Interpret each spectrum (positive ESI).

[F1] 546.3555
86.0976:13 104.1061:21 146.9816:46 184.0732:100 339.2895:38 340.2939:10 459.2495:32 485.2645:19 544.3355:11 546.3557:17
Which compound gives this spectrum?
Peaks explained: 459.2495 C23H40O7P+, 339.2895 C21H39O3+, 184.0732 C5H15NO4P+, 104.1061 C5H14NO+. Likely formula C28H52NO7P ([M+H]+, ion C28H53NO7P+). Likely class: Glycerophospholipids. RT = 389 s

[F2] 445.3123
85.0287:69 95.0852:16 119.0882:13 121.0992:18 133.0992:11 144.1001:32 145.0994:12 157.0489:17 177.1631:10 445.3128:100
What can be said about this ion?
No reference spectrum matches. No confident formula. Low-mass fragments fit 95.0852 C7H11+, 85.0287 C4H5O2+. RT = 394 s

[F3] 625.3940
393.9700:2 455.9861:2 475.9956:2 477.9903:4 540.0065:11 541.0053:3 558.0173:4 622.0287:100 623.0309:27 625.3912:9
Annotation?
Ion formula probably C34H57O10+. The call may need more than this one scan. Much of the strong signal is not assigned to this ion. RT = 400 s

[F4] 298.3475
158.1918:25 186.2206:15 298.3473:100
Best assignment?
The ion is C20H44N+. RT = 407 s

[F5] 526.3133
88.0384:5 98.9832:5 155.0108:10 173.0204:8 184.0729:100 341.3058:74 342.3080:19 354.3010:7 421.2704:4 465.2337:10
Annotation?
Peaks explained: 341.3058 C21H41O3+, 184.0729 C5H15NO4P+, 173.0204 C3H10O6P+, 155.0108 C3H8O5P+. A weak lead: LPS 18:0, C24H48NO9P, [M+H]+. RT = 419 s

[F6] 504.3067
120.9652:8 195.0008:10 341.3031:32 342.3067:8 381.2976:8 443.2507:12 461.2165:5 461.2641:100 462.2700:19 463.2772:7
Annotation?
A weak lead: LPE 18:0, C23H48NO7P, [M+Na]+. A better scan would help confirm this. RT = 421 s

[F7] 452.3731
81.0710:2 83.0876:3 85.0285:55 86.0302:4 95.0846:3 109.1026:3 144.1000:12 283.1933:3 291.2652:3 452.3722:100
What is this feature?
The ion is C27H50NO4+. Likely class: Fatty Acyls. A better scan would help confirm this. RT = 428 s

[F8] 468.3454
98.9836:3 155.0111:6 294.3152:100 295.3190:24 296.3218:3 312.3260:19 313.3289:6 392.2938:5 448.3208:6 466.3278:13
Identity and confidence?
Likely the lipid LPE O-18:0 (C23H50NO6P, [M+H]+). RT = 430 s

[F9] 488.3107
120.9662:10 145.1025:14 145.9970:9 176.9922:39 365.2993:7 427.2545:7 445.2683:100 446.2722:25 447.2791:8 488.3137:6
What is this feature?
Assigned ions: 445.2683 C21H43NaO6P+, 176.9922 C3H7NaO5P+. Likely the lipid LPE O-18:1 (C23H48NO6P, [M+Na]+). RT = 431 s

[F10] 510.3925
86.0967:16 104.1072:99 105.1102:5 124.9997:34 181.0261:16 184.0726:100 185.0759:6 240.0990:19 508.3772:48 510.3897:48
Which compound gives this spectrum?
Likely formula C26H56NO6P ([M+H]+, ion C26H57NO6P+). Likely class: Glycerophospholipids. RT = 434 s

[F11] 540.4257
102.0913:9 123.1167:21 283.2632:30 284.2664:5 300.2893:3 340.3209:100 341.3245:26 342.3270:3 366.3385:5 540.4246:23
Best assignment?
Peaks explained: 340.3209 C21H42NO2+, 283.2632 C18H35O2+. Likely formula C31H57NO6 ([M+H]+, ion C31H58NO6+). Likely class: Fatty Acyls. RT = 439 s.
Ranked candidates for C31H57NO6 [M+H]+: 0.23 CCCCCCCCCCCCCCCC(=O)OCCN1C(C)(C)CC(OC(=O)CCC(=O)O)CC1(C)C (in silico) | 0.77 none of these

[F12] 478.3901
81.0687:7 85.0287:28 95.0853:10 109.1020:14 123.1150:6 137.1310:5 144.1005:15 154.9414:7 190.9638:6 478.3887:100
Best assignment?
Ion formula probably C29H52NO4+. A better scan would help confirm this. RT = 440 s

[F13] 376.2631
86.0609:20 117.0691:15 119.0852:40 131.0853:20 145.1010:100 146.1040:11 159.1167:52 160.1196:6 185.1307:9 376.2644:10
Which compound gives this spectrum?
Ion formula probably C26H34NO+. RT = 449 s

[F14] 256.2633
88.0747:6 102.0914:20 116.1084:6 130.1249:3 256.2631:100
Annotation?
Likely formula C16H33NO ([M+H]+, ion C16H34NO+). A better scan would help confirm this. RT = 463 s.
Ranked candidates for C16H33NO [M+H]+: 0.30 N-heptyl-7-methyloctanamide, CCCCCCCNC(=O)CCCCCC(C)C | 0.12 Palmitamide, CCCCCCCCCCCCCCCC(N)=O | 0.12 N-tetradecylacetamide, CCCCCCCCCCCCCCNC(C)=O | 0.07 N-(12-methyltridecyl)acetamide, CC(=O)NCCCCCCCCCCCC(C)C | 0.04 N-dodecylbutanamide, CCCCCCCCCCCCNC(=O)CCC | 0.35 none of these

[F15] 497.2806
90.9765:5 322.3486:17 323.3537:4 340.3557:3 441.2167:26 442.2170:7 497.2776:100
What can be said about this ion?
Ion formula probably C24H41N4O5S+. A better scan would help confirm this. RT = 470 s

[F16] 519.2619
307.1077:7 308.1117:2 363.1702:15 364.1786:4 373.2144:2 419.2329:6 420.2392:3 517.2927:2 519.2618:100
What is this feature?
Ion formula probably C32H36N2NaO3+. Another ion of the same compound would help confirm this. RT = 471 s

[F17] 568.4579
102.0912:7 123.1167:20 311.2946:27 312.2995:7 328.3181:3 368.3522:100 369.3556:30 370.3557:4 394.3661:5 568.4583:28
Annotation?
Main product ions: 368.3522 C23H46NO2+, 311.2946 C20H39O2+. Likely formula C33H61NO6 ([M+H]+, ion C33H62NO6+). RT = 477 s.
Ranked candidates for C33H61NO6 [M+H]+: 0.21 CCCCCCCCCCCCCCCCCC(=O)OCCN1C(C)(C)CC(OC(=O)CCC(=O)O)CC1(C)C (in silico) | 0.79 none of these

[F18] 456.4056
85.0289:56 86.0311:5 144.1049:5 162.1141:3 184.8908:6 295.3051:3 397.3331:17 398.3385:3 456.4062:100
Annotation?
The ion is C27H54NO4+. Likely class: Fatty Acyls. A better scan would help confirm this. RT = 488 s

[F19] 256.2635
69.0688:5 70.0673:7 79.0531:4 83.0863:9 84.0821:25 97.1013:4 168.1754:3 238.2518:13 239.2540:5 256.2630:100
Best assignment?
The ion is C16H34NO+. A better scan would help confirm this. RT = 521 s

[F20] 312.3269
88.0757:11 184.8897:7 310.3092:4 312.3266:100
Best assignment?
The ion is C20H42NO+. A better scan would help confirm this. RT = 529 s

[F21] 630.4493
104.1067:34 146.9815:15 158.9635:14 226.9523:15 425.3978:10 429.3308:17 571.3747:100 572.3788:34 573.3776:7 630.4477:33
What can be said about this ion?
Assigned ions: 571.3747 C29H57NaO7P+, 104.1067 C5H14NO+. Likely the lipid LPC 24:0 (C32H66NO7P, [M+Na]+). RT = 563 s

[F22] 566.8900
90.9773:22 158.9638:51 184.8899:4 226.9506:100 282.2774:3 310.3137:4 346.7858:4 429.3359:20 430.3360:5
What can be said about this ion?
Likely inorganic or metal-containing ion. RT = 572 s

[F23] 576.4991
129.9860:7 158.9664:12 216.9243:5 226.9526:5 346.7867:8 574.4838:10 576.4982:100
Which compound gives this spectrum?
Ion formula probably C34H67NNaO4+. Another ion of the same compound would help confirm this. RT = 582 s

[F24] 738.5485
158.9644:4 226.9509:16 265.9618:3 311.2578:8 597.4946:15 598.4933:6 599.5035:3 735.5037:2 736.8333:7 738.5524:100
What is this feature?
The ion is C40H77NNaO9+. Another ion of the same compound would help confirm this. RT = 585 s

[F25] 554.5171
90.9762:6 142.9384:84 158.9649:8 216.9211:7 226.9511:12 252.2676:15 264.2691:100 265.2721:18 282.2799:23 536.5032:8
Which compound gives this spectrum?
A weak lead: Cer 34:1;O3, C34H67NO4, [M+H]+. RT = 591 s

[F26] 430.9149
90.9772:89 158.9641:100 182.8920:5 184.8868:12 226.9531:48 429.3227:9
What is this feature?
Probably not a sample metabolite as such: salt cluster ion, C6H6O12Na7+. RT = 598 s

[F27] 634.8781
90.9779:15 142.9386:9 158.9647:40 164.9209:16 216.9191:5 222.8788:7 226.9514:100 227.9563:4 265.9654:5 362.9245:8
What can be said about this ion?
Likely inorganic or metal-containing ion. RT = 598 s

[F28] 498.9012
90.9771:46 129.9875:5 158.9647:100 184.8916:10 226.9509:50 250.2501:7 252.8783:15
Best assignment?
Probably not a sample metabolite as such: salt cluster ion, C7H3O10F6Na6+. RT = 600 s

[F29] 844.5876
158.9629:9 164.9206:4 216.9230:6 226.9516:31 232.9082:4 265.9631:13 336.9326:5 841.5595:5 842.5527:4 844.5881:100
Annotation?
Ion formula probably C49H83NO8P+. A better scan would help confirm this. RT = 601 s

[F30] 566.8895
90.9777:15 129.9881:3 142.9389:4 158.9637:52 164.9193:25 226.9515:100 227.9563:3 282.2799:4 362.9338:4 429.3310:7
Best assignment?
Likely inorganic or metal-containing ion. RT = 604 s

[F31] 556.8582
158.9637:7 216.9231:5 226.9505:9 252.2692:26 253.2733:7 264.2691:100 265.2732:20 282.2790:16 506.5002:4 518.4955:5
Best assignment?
Likely inorganic or metal-containing ion. A better scan would help confirm this. RT = 628 s

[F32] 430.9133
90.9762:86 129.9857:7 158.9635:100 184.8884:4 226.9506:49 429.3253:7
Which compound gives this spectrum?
Probably not a sample metabolite as such: salt cluster ion, C6H6O12Na7+. RT = 637 s

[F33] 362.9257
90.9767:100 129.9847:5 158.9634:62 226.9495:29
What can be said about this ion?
Likely inorganic or metal-containing ion. RT = 637 s

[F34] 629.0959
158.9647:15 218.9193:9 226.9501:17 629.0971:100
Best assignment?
Likely inorganic or metal-containing ion. RT = 643 s

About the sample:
Sample origin: Mus musculus
MS platform: impact
Preparation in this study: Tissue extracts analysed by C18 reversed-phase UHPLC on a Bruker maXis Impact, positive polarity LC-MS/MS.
Sample: treatment: Candida colonization; method: C18 RP-UHPLC positive maXis Impact; material: vagina
